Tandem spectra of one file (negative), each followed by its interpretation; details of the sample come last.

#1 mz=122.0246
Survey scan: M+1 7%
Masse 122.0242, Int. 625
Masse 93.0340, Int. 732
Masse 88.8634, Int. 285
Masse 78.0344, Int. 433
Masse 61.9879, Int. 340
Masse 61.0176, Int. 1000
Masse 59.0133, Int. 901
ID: Ion formula probably C6H4NO2-. This scan alone may not settle the call. RT = 173 s Energy setting: 35.

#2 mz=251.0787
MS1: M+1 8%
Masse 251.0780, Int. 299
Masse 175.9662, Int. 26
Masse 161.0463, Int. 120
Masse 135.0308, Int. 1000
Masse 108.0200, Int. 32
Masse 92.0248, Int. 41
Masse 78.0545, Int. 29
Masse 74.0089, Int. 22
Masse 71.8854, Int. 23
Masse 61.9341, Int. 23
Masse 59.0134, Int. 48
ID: Likely Deoxyinosine, O=c1[nH]cnc2c1ncn2C1CC(O)C(CO)O1 (C10H12N4O4, [M-H]-). RT = 173 s Energy setting: 35.
Possible structures for C10H12N4O4 [M-H]- (probability): 77% Deoxyinosine, O=c1[nH]cnc2c1ncn2C1CC(O)C(CO)O1; 23% other
Annotated peaks: m/z 59.0134 C2H3O2- (C8H8N4O2 lost); m/z 92.0248 C4H2N3- (C6H9NO4 lost); m/z 135.0308 C5H3N4O- (*n1cnc2c(=O)[nH]cnc21); m/z 161.0463 C7H5N4O- (C3H6O3 lost); m/z 251.0780 precursor

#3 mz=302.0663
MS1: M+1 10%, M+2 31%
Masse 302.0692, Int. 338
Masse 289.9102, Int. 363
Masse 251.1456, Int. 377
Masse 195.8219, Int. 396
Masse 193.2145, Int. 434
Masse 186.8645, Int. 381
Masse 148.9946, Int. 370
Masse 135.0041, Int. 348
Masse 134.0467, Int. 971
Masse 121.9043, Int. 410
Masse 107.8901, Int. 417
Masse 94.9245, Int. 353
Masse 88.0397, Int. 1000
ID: Composition C10H13ClN5O4-; not identified further. This ion alone may not settle the call. Some main peaks are unassigned, so the spectrum may be mixed. RT = 173 s Energy setting: 35.

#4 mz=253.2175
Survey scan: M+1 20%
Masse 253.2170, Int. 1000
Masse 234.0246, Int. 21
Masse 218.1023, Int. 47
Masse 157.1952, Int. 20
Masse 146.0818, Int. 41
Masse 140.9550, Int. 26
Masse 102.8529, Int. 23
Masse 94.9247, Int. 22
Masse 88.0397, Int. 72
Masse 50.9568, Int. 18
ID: Ion formula probably C16H29O2-. RT = 173 s Energy setting: 35.

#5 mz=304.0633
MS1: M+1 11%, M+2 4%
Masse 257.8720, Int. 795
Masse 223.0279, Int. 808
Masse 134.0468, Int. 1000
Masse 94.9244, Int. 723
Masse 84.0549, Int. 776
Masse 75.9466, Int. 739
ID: Ion formula probably C10H13ClN5O4-. What was isolated is the M+2 isotope of that ion. RT = 173 s Energy setting: 35.

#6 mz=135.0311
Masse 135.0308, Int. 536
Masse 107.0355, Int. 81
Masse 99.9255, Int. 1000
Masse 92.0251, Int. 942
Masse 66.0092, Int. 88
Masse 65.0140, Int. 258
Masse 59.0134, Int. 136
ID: Composition C5H3N4O-; not identified further. This scan alone may not settle the call. The spectrum may be mixed. RT = 174 s Energy setting: 35.
Annotated peaks: m/z 65.0140 C3HN2- (C2H2N2O lost); m/z 92.0251 C4H2N3- (HNCO lost); m/z 107.0355 C4H3N4- (CO lost); m/z 135.0308 precursor

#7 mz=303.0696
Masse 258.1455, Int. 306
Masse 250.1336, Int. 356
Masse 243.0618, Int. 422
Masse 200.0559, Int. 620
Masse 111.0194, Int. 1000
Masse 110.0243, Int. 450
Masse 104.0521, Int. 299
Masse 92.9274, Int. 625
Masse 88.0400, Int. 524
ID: Ion formula probably C10H13ClN5O4-. What was isolated is the M+1 isotope of that ion. RT = 174 s Energy setting: 35.

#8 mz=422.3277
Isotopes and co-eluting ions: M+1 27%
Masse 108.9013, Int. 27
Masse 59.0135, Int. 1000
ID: Ion formula probably C25H44NO4-. This scan alone may not settle the call. RT = 175 s Energy setting: 35.
Annotated peaks: m/z 59.0135 C2H3O2-

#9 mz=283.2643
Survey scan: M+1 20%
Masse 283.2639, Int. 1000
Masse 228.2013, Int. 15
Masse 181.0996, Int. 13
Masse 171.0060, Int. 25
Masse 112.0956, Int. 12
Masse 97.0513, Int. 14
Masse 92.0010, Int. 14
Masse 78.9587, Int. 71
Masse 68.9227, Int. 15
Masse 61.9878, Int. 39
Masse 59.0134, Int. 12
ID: Ion formula probably C18H35O2-. RT = 175 s Energy setting: 35.

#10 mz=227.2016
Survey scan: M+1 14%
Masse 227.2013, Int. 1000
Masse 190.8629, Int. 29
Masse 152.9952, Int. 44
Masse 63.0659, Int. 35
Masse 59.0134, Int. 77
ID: Composition C14H27O2-; not identified further. RT = 175 s Energy setting: 35.

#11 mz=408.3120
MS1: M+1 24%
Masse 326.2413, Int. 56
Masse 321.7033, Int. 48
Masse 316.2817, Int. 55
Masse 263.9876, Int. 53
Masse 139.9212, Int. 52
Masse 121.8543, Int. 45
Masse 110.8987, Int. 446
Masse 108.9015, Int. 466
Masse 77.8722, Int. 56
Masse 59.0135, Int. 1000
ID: Ion formula probably C24H42NO4-. This scan alone may not settle the call. RT = 175 s Energy setting: 35.
Annotated peaks: m/z 59.0135 C2H3O2-

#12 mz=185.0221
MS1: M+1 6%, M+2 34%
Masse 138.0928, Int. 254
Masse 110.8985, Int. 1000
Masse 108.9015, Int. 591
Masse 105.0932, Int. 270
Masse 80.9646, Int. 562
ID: Reads as inorganic or metal-containing ion. RT = 175 s Energy setting: 35.

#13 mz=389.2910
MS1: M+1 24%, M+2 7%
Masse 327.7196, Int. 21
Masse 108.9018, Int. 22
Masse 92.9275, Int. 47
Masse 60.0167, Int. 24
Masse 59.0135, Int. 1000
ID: Ion formula probably C21H41O6-. RT = 176 s Energy setting: 35.
Annotated peaks: m/z 59.0135 C2H3O2-

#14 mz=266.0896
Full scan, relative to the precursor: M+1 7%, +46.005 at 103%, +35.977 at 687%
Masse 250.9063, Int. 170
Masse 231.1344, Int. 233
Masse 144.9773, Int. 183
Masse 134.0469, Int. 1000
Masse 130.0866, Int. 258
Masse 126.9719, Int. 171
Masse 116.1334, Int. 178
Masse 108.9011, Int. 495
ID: [M-H]- of C10H13N5O4; a weak lead is Adenosine, Nc1ncnc2c1ncn2C1OC(CO)C(O)C1O or something close to it. Some main peaks are unassigned, so the spectrum may be mixed. RT = 176 s Energy setting: 35.

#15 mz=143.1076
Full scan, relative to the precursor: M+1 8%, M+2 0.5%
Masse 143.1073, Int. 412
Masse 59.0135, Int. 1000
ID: Ion C8H15O2-, likely [M-H]- of C8H16O2; structure open. RT = 177 s Energy setting: 35.
Possible structures for C8H16O2 [M-H]- (probability): 25% Hexyl acetate, CCCCCCOC(C)=O; 75% other
Annotated peaks: m/z 59.0135 C2H3O2- (C6H12 lost); m/z 143.1073 precursor

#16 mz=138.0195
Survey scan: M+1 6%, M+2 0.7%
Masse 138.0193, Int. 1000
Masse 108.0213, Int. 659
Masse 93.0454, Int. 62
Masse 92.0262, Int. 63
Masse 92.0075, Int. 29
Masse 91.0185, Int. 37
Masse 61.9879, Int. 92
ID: Composition C6H4NO3-; not identified further. RT = 177 s Energy setting: 35.

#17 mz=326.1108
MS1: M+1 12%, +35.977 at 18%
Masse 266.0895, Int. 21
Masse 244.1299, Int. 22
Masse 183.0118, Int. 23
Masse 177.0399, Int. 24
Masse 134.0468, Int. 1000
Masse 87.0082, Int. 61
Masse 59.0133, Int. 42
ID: Likely Adenosine, Nc1ncnc2c1ncn2C1OC(CO)C(O)C1O (C10H13N5O4, [M+CH3COO]-). Likely class: Purine nucleosides. RT = 177 s Energy setting: 35.
Possible structures for C10H13N5O4 [M+CH3COO]- (probability): 71% Adenosine, Nc1ncnc2c1ncn2C1OC(CO)C(O)C1O; 29% other
Annotated peaks: m/z 59.0133 C2H3O2-; m/z 87.0082 C3H3O3-; m/z 134.0468 C5H4N5- deprotonated adenine

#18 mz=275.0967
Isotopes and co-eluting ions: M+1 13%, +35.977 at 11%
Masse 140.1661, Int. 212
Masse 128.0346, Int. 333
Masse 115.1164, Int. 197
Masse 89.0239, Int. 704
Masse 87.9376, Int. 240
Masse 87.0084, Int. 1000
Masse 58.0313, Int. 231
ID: Ion C11H16NO7-, likely [M-H]- of C11H17NO7; structure open. What was isolated is the M+1 isotope of that ion. RT = 177 s Energy setting: 35.

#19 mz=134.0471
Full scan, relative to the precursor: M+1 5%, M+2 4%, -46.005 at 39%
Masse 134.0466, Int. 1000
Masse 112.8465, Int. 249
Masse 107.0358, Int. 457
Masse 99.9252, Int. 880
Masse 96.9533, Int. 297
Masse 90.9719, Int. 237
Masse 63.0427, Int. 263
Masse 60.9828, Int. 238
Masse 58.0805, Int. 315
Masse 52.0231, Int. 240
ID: Composition C5H4N5-; not identified further. This scan alone may not settle the call. Some main peaks are unassigned, so the spectrum may be mixed. RT = 178 s Energy setting: 35.

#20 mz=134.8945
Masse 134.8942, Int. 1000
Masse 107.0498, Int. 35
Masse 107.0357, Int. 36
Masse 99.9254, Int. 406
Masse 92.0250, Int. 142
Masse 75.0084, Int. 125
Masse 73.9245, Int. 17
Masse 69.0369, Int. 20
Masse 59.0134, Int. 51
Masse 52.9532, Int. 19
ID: No confident match or formula. RT = 179 s Energy setting: 35.

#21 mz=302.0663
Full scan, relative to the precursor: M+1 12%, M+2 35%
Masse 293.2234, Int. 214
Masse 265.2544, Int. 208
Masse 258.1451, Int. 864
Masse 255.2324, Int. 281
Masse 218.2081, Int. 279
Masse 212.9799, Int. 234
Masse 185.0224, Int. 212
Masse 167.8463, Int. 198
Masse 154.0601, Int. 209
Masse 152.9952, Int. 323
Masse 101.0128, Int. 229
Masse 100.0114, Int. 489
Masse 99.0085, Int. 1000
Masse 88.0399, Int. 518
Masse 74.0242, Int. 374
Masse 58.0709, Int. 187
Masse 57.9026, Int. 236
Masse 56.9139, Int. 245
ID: Ion formula probably C10H13ClN5O4-. This ion alone may not settle the call. Some main peaks are unassigned, so the spectrum may be mixed. RT = 179 s Energy setting: 35.

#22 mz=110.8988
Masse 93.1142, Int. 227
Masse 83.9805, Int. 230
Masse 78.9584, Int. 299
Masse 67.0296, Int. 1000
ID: Reads as inorganic or metal-containing ion. This scan alone may not settle the call. The spectrum may be mixed. RT = 179 s Energy setting: 35.

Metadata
Organism or sample type: Vibrio cholerae
MS platform: Thermo Fusion Orbitrap
This injection: material: bacterial cells; strain: N16961 background; method: hilic neg
Study: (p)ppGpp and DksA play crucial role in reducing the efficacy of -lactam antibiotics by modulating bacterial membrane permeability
